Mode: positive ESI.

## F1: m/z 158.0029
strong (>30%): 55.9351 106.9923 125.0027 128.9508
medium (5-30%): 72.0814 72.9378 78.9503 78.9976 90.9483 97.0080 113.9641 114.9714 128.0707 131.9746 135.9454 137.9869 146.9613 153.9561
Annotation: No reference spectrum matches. No confident formula. RT = 149 s

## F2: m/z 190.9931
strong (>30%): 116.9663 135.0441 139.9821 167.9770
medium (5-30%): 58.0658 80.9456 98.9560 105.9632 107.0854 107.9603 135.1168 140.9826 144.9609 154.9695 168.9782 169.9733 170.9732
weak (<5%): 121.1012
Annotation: Likely inorganic or metal-containing ion. Estimated probability 0.80. RT = 151 s

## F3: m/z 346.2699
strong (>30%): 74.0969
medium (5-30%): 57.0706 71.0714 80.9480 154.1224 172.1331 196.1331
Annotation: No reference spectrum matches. Formula candidates: C17H36N3O4+ 0.49. Fragments with one fitting formula: 172.1331 C9H18NO2+, 154.1224 C9H16NO+, 74.0969 C4H12N+. RT = 151 s

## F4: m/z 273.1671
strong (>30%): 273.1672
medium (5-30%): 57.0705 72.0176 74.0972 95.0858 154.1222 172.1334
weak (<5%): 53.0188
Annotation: Composition C12H26NaO5+; not identified further. This ion alone may not settle the call. RT = 151 s

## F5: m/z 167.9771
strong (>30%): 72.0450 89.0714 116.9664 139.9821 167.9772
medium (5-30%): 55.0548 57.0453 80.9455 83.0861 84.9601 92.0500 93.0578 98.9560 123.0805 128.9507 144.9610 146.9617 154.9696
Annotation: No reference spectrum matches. No confident formula. Losses from the precursor: CO to 139.9821. RT = 152 s

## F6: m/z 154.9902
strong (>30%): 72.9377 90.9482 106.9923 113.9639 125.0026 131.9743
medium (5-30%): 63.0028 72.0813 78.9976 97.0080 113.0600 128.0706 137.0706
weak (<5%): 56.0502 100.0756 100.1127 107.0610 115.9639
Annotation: Likely iron adduct ion: FeC4H7N2O+. Estimated probability 0.90. RT = 152 s

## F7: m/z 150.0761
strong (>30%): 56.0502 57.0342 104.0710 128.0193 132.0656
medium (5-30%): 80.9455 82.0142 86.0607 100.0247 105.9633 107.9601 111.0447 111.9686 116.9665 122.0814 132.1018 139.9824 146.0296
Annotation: Ion C5H12NO4+, likely [M+H]+ of C5H11NO4; structure open. RT = 153 s

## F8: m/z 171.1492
strong (>30%): 57.0342 [C3H5O+] 72.0450 [C3H6NO+ (loss of C6H13N)] 83.0861 [C6H11+ (loss of C3H8N2O)] 89.0714 [C3H9N2O+ (loss of C6H10)] 146.0811 149.9404 171.1492 [C9H19N2O+ precursor]
medium (5-30%): 55.0549 [C4H7+] 89.9404 90.9038 105.0546 122.0188 130.9665 131.9300 132.0660 132.0807 148.9770 150.0149
Annotation: Ion C9H19N2O+, likely [M+H]+ of C9H18N2O; structure open. Estimated probability 0.81. RT = 154 s

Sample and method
Source given for the study: environmental samples
Instrument: Q Exactive HF
Study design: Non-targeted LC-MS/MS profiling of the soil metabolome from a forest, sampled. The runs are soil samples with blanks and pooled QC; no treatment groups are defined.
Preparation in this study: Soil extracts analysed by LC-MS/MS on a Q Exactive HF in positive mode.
Method: positive mode LC-MS/MS, Q Exactive HF
Material: forest soil
Setting: forest
Title: Tuebingen Forest Soil Meta-Metabolome
